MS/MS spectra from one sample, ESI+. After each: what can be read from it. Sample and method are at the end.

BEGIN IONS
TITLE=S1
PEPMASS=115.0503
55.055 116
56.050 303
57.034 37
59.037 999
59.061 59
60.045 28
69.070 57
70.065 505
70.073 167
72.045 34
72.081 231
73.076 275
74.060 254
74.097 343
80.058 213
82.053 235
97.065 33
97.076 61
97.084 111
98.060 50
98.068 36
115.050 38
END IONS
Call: Best ion formula, uncertain: C4H7N2O2+. Retention 1228 s.

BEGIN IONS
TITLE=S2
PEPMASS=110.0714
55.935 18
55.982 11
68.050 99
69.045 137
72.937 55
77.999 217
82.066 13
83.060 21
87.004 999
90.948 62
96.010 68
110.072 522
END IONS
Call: Ion C5H8N3+, likely [M+H]+ of C5H7N3; structure open. Much of the strong signal is not assigned to this ion. Retention 1232 s.

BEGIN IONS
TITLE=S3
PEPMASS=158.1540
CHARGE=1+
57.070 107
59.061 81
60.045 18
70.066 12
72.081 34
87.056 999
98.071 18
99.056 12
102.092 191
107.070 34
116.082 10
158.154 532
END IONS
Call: Ion C9H20NO+, likely [M+H]+ of C9H19NO; structure open. Retention 1235 s.

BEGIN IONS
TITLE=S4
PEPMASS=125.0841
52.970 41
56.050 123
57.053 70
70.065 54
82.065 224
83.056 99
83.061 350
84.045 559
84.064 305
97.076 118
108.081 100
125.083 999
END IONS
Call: Small ions: 108.081 C7H10N+, 97.076 C5H9N2+, 84.045 C4H6NO+, 83.061 C4H7N2+, 82.065 C5H8N+, 70.065 C4H8N+, 56.050 C3H6N+. Commonly read as 84.045 (glutamate or glutamine fragment), though other structures fit. Retention 1236 s.

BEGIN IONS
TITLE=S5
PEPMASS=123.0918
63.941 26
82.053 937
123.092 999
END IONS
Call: Ion C7H11N2+, likely [M+H]+ of C7H10N2; structure open. A better scan would help confirm this. Estimated probability 0.83. Retention 1240 s.

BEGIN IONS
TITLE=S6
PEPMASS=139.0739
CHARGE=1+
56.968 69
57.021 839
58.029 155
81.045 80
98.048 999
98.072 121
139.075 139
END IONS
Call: Small ions: 98.072 C4H8N3+, 81.045 C4H5N2+. Retention 1255 s.

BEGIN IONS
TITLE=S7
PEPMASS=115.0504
55.055 41
56.050 195 C3H6N+ (loss of CHNO2)
59.037 999
59.061 72 C2H7N2+ (loss of C2O2)
60.045 18
69.045 48 C3H5N2+ (loss of CH2O2)
70.065 230
70.073 54
72.045 17
72.081 179
73.040 20
73.076 242
74.060 139
74.097 128
80.058 63
82.053 202
87.055 18
97.065 20
97.077 81
97.084 48
98.060 24
115.050 95 C4H7N2O2+ (precursor)
END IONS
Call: Best ion formula, uncertain: C4H7N2O2+. Estimated probability 0.62. Retention 1256 s.

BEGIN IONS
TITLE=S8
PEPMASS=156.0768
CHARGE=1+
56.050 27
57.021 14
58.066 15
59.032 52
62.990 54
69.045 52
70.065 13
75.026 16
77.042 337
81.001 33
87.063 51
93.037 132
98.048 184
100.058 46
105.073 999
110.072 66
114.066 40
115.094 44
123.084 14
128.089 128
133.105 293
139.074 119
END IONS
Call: Best ion formula, uncertain: C6H10N3O2+. A better scan would help confirm this. Much of the strong signal is not assigned to this ion. Retention 1257 s.

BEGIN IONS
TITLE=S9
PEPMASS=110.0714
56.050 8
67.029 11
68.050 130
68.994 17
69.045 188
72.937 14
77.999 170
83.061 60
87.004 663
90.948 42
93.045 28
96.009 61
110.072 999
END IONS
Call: Ion C5H8N3+, likely [M+H]+ of C5H7N3; structure open. Retention 1258 s.

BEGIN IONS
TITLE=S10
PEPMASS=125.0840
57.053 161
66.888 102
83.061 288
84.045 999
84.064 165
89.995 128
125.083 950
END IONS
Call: Small ions: 84.045 C4H6NO+, 83.061 C4H7N2+. Commonly read as 84.045 (glutamate or glutamine fragment), though other structures fit. Retention 1258 s.

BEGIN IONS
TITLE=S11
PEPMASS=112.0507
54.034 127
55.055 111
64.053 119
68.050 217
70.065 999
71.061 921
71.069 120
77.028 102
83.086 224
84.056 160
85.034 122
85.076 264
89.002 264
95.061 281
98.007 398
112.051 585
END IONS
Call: Best ion formula, uncertain: C4H6N3O+. Retention 1258 s.

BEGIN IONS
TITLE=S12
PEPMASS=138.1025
56.014 524
56.050 304 C3H6N+ (loss of C4H6N2)
57.058 51
58.066 128 C3H8N+ (loss of C4H4N2)
68.050 135 C4H6N+ (loss of C3H6N2)
69.045 111 C3H5N2+ (loss of C4H7N)
70.065 102 C4H8N+ (loss of C3H4N2)
80.050 174 C5H6N+ (loss of C2H6N2)
81.045 48 C4H5N2+ (loss of C3H7N)
81.057 47
82.065 104 C5H8N+ (loss of C2H4N2)
83.061 186 C4H7N2+ (loss of C3H5N)
94.065 134 C6H8N+ (loss of CH4N2)
95.061 276 C5H7N2+ (loss of C2H5N)
96.081 92 C6H10N+ (loss of CH2N2)
97.040 244
97.076 483 C5H9N2+ (loss of C2H3N)
110.071 99 C5H8N3+ (loss of C2H4)
111.092 138 C6H11N2+ (loss of HCN)
121.076 292 C7H9N2+ (loss of NH3)
121.101 119
138.103 999 C7H12N3+ (precursor)
END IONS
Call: The ion is C7H12N3+. Estimated probability 1.00. Retention 1260 s.

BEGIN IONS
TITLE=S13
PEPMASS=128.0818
58.066 245 C3H8N+ (loss of C2H2N2O)
59.061 44 C2H7N2+ (loss of C3H3NO)
65.068 34
70.065 474 C4H8N+ (loss of CH2N2O)
85.040 57 C3H5N2O+ (loss of C2H5N)
85.076 168 C4H9N2+ (loss of HNCO)
86.060 298 C4H8NO+ (loss of CH2N2)
100.087 47 C4H10N3+ (loss of CO)
111.092 999
128.082 225 C5H10N3O+ (precursor)
END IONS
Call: Best ion formula, uncertain: C5H10N3O+. Estimated probability 0.80. Retention 1277 s.

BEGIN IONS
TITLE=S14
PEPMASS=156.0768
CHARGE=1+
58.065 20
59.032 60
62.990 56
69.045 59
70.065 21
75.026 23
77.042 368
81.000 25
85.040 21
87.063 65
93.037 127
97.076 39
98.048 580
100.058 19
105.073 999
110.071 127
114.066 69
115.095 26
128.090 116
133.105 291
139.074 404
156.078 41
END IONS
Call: Best ion formula, uncertain: C6H10N3O2+. A better scan would help confirm this. Much of the strong signal is not assigned to this ion. Retention 1292 s.

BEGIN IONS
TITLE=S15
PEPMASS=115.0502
56.050 157 C3H6N+ (loss of CHNO2)
59.037 999
59.061 48 C2H7N2+ (loss of C2O2)
70.065 192
72.081 112
73.076 204
74.060 170
74.097 97
82.053 231
97.076 122
115.050 71 C4H7N2O2+ (precursor)
END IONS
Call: Best ion formula, uncertain: C4H7N2O2+. Estimated probability 0.62. Retention 1295 s.

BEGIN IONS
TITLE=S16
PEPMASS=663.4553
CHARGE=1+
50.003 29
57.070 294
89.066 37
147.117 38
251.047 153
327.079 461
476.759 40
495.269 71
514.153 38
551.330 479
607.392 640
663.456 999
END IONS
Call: Neutral losses: C4H8 to 607.392. Small ions: 147.117 C11H15+, 57.070 C4H9+. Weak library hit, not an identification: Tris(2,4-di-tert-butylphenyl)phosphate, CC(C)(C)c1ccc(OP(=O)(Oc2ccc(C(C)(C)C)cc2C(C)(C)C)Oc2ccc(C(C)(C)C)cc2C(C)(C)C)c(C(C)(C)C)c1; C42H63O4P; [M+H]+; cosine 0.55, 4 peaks. Retention 1305 s.

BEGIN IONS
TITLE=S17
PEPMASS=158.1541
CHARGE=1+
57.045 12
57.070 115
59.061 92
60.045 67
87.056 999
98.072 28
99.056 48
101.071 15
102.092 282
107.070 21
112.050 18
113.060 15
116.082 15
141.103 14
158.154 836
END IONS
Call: Ion C9H20NO+, likely [M+H]+ of C9H19NO; structure open. Retention 1308 s.

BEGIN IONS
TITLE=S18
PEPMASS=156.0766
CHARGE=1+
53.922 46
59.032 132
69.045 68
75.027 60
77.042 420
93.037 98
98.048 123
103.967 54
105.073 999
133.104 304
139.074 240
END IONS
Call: Best ion formula, uncertain: C6H10N3O2+. A better scan would help confirm this. Much of the strong signal is not assigned to this ion. Retention 1315 s.

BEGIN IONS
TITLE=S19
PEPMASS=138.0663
56.014 918 C2H2NO+ (loss of C4H6N2)
56.050 874 C3H6N+ (loss of C3H2N2O)
58.065 180
74.033 146
80.050 225 C5H6N+ (loss of CH2N2O)
83.061 394 C4H7N2+ (loss of C2HNO)
95.061 321 C5H7N2+ (loss of HNCO)
97.040 398 C4H5N2O+ (loss of C2H3N)
97.076 917
110.071 165 C5H8N3+ (loss of CO)
121.076 718
138.066 999 C6H8N3O+ (precursor)
END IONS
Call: Best ion formula, uncertain: C6H8N3O+. Estimated probability 0.81. Retention 1322 s.

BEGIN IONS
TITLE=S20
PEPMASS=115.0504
56.050 263 C3H6N+ (loss of CHNO2)
59.037 999
59.061 61 C2H7N2+ (loss of C2O2)
70.065 488
72.081 91
73.076 314
74.060 90
74.097 186
82.053 96
97.077 41
97.085 57
98.060 84
100.025 44
115.051 84 C4H7N2O2+ (precursor)
END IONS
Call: Best ion formula, uncertain: C4H7N2O2+. Estimated probability 0.62. Retention 1323 s.

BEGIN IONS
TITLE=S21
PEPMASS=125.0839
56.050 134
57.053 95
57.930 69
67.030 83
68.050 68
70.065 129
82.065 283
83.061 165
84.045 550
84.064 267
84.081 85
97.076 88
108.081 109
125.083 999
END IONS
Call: Small ions: 108.081 C7H10N+, 97.076 C5H9N2+, 84.081 C5H10N+, 84.045 C4H6NO+, 83.061 C4H7N2+, 82.065 C5H8N+, 70.065 C4H8N+, 68.050 C4H6N+, 67.030 C3H3N2+. Commonly read as 84.081 (lysine or pipecolate immonium), 84.045 (glutamate or glutamine fragment), 70.065 (proline immonium), though other structures fit. Retention 1325 s.

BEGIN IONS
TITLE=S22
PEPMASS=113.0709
54.034 87 C3H4N+ (loss of C2H5NO)
56.050 87 C3H6N+ (loss of C2H3NO)
58.066 241 C3H8N+ (loss of C2HNO)
60.045 68 C2H6NO+ (loss of C3H3N)
68.050 80 C4H6N+ (loss of CH3NO)
69.045 377 C3H5N2+ (loss of C2H4O)
70.065 505 C4H8N+ (loss of HNCO)
71.061 54 C3H7N2+ (loss of C2H2O)
83.061 466 C4H7N2+ (loss of CH2O)
86.060 365 C4H8NO+ (loss of HCN)
95.060 119 C5H7N2+ (loss of H2O)
96.081 591
113.071 999 C5H9N2O+ (precursor)
END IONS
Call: Ion C5H9N2O+, likely [M+H]+ of C5H8N2O; structure open. Estimated probability 0.83. Retention 1326 s.

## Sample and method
Species: Camellia sinensis
Acquired on: Thermo Q-Exactive Focus
Factory: Guangxi Wuzhou Maosheng Tea Industry Co. Ltd
Treatment: Liubao tea
Material: dark tea leaves
Time: 4 years storage
Data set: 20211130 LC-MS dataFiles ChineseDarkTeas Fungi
Keywords: Chinese dark teas, fungi
Accession: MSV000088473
